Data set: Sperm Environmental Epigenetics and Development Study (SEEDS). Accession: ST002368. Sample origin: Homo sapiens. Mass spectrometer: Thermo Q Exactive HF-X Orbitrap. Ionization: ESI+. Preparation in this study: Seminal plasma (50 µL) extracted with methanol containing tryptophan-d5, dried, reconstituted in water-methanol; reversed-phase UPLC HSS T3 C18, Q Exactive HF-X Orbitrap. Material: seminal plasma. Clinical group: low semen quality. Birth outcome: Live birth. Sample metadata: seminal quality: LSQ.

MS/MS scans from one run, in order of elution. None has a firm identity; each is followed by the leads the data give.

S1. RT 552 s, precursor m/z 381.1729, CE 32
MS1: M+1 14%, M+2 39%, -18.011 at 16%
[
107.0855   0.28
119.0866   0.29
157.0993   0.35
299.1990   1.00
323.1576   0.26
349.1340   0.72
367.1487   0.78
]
Best ion formula, uncertain: C20H29O5S+. This scan alone may not settle the call.

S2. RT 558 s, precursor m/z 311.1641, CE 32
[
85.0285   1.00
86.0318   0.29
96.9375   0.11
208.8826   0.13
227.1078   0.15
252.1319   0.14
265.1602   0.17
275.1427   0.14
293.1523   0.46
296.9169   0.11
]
Best ion formula, uncertain: C20H23O3+. The spectrum may be mixed.

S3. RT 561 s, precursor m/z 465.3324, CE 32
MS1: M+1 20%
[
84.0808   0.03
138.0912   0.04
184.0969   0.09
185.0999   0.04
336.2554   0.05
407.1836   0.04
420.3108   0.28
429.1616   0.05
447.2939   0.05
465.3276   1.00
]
Precursor loses CH3NO to 420.3108. Fragments with one fitting formula: 138.0912 C8H12NO+, 84.0808 C5H10N+. Candidate ion formulas, none certain: C26H45N2O5+ 0.43. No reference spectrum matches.

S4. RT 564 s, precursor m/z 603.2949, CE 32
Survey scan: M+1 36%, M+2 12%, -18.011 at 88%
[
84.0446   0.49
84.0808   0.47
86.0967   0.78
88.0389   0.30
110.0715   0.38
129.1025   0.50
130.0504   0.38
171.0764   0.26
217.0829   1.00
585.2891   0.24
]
Fragments with one fitting formula: 171.0764 C7H11N2O3+, 130.0504 C5H8NO3+, 129.1025 C6H13N2O+, 110.0715 C5H8N3+, 88.0389 C3H6NO2+, 86.0967 C5H12N+, 84.0808 C5H10N+, 84.0446 C4H6NO+. No confident formula. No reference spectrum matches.

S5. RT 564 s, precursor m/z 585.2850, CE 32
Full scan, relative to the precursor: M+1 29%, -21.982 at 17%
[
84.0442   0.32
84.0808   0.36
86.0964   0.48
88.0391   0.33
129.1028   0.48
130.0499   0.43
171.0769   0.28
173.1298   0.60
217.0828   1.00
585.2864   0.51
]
Fragments with one fitting formula: 171.0769 C7H11N2O3+, 130.0499 C5H8NO3+, 129.1028 C6H13N2O+, 88.0391 C3H6NO2+, 86.0964 C5H12N+, 84.0808 C5H10N+, 84.0442 C4H6NO+. No confident formula. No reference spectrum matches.

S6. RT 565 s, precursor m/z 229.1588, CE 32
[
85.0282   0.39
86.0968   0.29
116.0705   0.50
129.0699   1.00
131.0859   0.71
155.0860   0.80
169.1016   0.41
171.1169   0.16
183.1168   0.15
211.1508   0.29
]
Fragments with one fitting formula: 171.1169 C13H15+, 169.1016 C13H13+, 155.0860 C12H11+, 131.0859 C10H11+, 129.0699 C10H9+. No confident formula. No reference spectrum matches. The spectrum may be mixed.

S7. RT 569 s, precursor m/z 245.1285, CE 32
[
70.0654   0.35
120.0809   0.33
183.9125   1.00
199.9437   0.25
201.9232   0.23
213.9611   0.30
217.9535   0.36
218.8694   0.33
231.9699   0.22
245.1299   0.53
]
Fragments with one fitting formula: 120.0809 C8H10N+, 70.0654 C4H8N+. No confident formula. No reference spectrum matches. The spectrum may be mixed.

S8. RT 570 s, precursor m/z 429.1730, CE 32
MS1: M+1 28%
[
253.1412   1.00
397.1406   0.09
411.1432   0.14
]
Precursor loses C6H8O6 to 253.1412. Candidate ion formulas, none certain: C18H30NaO10+ 0.11. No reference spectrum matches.

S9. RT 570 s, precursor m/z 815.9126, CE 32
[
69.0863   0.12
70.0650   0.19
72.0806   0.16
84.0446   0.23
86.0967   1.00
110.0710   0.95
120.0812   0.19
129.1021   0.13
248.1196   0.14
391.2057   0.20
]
Fragments with one fitting formula: 129.1021 C6H13N2O+, 120.0812 C8H10N+, 110.0710 C5H8N3+, 86.0967 C5H12N+, 84.0446 C4H6NO+, 72.0806 C4H10N+, 70.0650 C4H8N+. No confident formula. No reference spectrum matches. The spectrum may be mixed.

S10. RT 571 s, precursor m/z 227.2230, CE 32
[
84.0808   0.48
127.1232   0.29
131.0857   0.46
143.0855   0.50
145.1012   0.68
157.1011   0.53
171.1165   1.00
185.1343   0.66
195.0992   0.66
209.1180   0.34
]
Best ion formula, uncertain: C12H27N4+. The call may need more than this one scan. The spectrum may be mixed.

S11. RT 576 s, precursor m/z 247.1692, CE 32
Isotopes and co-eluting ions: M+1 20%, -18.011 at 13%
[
91.0541   0.08 (C7H7+)
93.0695   0.08 (C7H9+)
105.0705   0.09 (C8H9+)
117.0702   0.15 (C9H9+)
119.0856   0.11 (C9H11+)
131.0856   0.19 (C10H11+)
133.1016   0.12 (C10H13+)
145.1010   0.16 (C11H13+)
187.1472   0.27
247.1689   1.00 (C16H23O2+ precursor)
]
Composition C16H23O2+; not identified further.

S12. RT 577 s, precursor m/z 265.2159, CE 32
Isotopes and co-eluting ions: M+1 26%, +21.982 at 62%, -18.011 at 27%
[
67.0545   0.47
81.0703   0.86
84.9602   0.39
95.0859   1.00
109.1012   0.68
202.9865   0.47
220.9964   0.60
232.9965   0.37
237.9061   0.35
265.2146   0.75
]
A weak lead: FA 17:3, C17H28O2, [M+H]+.

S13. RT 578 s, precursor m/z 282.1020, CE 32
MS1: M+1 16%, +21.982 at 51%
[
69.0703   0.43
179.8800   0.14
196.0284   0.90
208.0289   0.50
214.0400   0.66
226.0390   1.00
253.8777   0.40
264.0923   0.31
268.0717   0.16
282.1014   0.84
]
Precursor loses H2O to 264.0923, C4H8 to 226.0390, C5H8 to 214.0400. Fragments with one fitting formula: 69.0703 C5H9+. No confident formula. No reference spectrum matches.

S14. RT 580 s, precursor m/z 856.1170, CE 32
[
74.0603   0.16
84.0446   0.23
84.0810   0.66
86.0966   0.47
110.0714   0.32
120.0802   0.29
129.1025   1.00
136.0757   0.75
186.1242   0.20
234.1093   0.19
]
Fragments with one fitting formula: 136.0757 C8H10NO+, 129.1025 C6H13N2O+, 110.0714 C5H8N3+, 86.0966 C5H12N+, 84.0810 C5H10N+, 84.0446 C4H6NO+, 74.0603 C3H8NO+. No confident formula. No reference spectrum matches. The spectrum may be mixed.

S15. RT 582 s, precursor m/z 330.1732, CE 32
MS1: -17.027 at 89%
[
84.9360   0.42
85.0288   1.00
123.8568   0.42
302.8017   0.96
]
Best ion formula, uncertain: C16H28NO4S+.

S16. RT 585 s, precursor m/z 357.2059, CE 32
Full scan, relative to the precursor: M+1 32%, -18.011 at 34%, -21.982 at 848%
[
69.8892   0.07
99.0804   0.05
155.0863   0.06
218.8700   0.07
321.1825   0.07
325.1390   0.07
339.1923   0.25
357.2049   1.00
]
Best ion formula, uncertain: C22H29O4+. This scan alone may not settle the call.

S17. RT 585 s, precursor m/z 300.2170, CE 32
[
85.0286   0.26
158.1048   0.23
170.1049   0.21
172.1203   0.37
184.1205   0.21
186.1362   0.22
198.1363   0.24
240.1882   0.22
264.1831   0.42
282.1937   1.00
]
Composition C16H30NO4+; not identified further. The spectrum may be mixed.

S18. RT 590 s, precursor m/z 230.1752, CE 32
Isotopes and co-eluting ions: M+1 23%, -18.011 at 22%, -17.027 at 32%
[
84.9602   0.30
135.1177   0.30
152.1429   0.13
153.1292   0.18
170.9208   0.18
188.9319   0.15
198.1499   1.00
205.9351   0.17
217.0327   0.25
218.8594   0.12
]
Composition C12H24NO3+; not identified further.

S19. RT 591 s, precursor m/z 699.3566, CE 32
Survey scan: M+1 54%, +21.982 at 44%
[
84.0443   0.09 (C4H6NO+)
86.0965   1.00 (C5H12N+)
102.0551   0.19 (C4H8NO2+)
130.0500   0.06 (C5H8NO3+)
227.0657   0.12 (C9H11N2O5+)
231.1693   0.10
243.1345   0.08
356.1087   0.34 (C14H18N3O8+)
441.1989   0.17 (C19H29N4O8+)
469.1933   0.50 (C20H29N4O9+)
]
Best ion formula, uncertain: C31H51N6O12+.

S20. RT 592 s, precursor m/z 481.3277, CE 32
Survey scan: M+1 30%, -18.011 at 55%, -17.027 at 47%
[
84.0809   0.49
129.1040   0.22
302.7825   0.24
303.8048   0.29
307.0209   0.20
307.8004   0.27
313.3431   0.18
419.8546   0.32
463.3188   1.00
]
Composition C26H45N2O6+; not identified further. This scan alone may not settle the call.

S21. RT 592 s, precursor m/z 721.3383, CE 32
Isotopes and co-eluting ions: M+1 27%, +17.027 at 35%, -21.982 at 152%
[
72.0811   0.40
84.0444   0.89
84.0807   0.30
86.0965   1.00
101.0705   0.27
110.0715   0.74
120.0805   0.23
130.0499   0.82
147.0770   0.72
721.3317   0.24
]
Fragments with one fitting formula: 147.0770 C5H11N2O3+, 130.0499 C5H8NO3+, 120.0805 C8H10N+, 110.0715 C5H8N3+, 101.0705 C4H9N2O+, 86.0965 C5H12N+, 84.0807 C5H10N+, 84.0444 C4H6NO+, 72.0811 C4H10N+. No confident formula. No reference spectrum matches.

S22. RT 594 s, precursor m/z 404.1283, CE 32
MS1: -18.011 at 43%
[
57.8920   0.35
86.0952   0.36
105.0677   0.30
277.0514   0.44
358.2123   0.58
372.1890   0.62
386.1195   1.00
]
Probably not a sample metabolite as such: iron adduct ion, FeC17H31NO4Cl+. This scan alone may not settle the call.

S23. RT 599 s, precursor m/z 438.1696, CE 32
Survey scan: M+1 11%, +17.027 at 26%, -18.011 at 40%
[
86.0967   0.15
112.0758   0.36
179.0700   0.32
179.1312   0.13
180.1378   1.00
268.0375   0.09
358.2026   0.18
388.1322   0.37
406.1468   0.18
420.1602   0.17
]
Precursor loses H2O to 420.1602, HPO3 to 358.2026. Fragments with one fitting formula: 112.0758 C6H10NO+, 86.0967 C5H12N+. No confident formula. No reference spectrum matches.

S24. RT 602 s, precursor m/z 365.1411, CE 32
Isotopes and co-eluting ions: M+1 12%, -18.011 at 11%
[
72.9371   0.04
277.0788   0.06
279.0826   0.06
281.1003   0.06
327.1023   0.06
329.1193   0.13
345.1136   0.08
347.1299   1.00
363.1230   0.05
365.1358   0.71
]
Probably not a sample metabolite as such: iron adduct ion, FeC18H29O4+.

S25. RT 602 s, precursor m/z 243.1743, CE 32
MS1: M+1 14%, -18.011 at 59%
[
131.0856   0.32 (C10H11+)
143.0861   0.17 (C11H11+)
145.1015   0.40 (C11H13+ (loss of C6H10O))
157.1017   0.11 (C12H13+ (loss of C5H10O))
159.1168   0.17 (C12H15+ (loss of C5H8O))
211.0641   0.10
220.8853   0.08
225.1647   0.22 (C17H21+ (loss of H2O))
229.0756   0.49
243.1745   1.00 (C17H23O+ precursor)
]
Composition C17H23O+; not identified further. Another ion of the same compound would help confirm this.

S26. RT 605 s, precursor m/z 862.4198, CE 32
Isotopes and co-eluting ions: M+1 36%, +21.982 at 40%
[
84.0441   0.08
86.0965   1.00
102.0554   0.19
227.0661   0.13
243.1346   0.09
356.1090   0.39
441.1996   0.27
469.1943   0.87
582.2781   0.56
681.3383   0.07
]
Fragments with one fitting formula: 102.0554 C4H8NO2+, 86.0965 C5H12N+, 84.0441 C4H6NO+. No confident formula. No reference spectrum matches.

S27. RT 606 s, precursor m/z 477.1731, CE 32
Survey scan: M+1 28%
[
53.0161   0.04
199.0191   0.03
301.0674   0.04 (C14H14NaO6+)
301.1406   0.56 (C16H22NaO4+)
306.3080   0.02
369.1366   0.03
477.1720   1.00 (C22H30NaO10+ precursor)
]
Best ion formula, uncertain: C22H30NaO10+.

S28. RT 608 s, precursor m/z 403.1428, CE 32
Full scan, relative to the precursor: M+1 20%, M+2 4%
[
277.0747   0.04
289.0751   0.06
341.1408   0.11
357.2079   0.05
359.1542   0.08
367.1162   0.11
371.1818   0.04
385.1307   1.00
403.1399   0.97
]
Candidate ion formulas, none certain: C19H20FN4O5+ 0.21. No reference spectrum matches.

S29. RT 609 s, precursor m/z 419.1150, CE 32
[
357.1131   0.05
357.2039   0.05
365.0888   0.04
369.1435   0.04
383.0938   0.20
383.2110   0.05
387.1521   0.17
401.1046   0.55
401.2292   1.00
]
Precursor loses H2O to 401.1046. No confident formula. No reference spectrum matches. The spectrum may be mixed.

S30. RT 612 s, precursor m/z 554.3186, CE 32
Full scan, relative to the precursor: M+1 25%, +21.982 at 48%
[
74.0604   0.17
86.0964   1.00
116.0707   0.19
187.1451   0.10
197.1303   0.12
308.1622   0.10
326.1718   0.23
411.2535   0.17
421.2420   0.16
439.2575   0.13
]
Fragments with one fitting formula: 116.0707 C5H10NO2+, 86.0964 C5H12N+, 74.0604 C3H8NO+. No confident formula. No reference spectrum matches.

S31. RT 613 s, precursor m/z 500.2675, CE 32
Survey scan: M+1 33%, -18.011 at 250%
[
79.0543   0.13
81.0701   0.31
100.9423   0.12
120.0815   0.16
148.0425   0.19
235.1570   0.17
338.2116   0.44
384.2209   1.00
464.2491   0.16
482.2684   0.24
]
Fragments with one fitting formula: 81.0701 C6H9+, 79.0543 C6H7+. No confident formula. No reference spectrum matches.

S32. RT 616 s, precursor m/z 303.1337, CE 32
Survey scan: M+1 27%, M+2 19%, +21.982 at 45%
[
226.0865   0.57 (C14H12NO2+ (loss of C2H7NO2))
228.0892   0.38 (C13H12N2O2+•)
242.1057   0.17 (C14H14N2O2+•)
243.1133   1.00 (C14H15N2O2+ (loss of C2H4O2))
260.9312   0.08
270.9186   0.13
274.8476   0.10
285.1230   0.87 (C16H17N2O3+ (loss of H2O))
288.9300   0.21
303.1324   0.34 (C16H19N2O4+ precursor)
]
Ion C16H19N2O4+, likely [M+H]+ of C16H18N2O4; structure open.
Structure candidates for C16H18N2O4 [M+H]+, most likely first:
C=CC1=C(C)C(=CC2=C(C)C(CCC(=O)O)C(=O)N2)NC1=O, p=0.07
C=CC1=C(C)C(=O)NC1=CC1=C(C)C(CCC(=O)O)C(=O)N1, p=0.05
not listed, p=0.88

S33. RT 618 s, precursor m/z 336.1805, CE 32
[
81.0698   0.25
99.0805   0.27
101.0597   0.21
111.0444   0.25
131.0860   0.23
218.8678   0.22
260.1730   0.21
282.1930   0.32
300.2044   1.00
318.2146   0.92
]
Composition C18H26NO5+; not identified further. Possibly formed in the source. Some main peaks are unassigned, so the spectrum may be mixed. The spectrum may be mixed.

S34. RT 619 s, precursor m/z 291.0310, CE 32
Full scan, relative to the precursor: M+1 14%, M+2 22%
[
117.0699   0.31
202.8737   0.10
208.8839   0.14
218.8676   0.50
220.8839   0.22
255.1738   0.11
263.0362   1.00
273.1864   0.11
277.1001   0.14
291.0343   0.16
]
Precursor loses CO to 263.0362. Fragments with one fitting formula: 117.0699 C9H9+. No confident formula. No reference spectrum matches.
